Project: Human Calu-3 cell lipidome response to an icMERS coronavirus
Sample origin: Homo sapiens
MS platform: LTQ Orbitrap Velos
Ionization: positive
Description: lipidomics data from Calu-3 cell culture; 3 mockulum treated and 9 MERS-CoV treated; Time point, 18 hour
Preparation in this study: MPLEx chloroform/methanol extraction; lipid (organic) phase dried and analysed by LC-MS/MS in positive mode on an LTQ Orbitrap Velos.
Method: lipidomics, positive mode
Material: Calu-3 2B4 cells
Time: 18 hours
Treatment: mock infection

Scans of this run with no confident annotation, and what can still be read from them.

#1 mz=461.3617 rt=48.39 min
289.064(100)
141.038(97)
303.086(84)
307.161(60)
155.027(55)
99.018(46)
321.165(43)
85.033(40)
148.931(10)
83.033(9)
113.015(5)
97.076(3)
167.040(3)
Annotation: Composition C29H49O4+; not identified further. A better scan would help confirm this. Much of the strong signal is not assigned to this ion.

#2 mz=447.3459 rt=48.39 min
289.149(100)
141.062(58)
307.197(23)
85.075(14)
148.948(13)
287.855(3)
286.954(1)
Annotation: Ion formula probably C28H47O4+. A better scan would help confirm this. Much of the strong signal is not assigned to this ion.

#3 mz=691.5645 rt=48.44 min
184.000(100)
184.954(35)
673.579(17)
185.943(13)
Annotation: Reads as inorganic or metal-containing ion. A better scan would help confirm this.
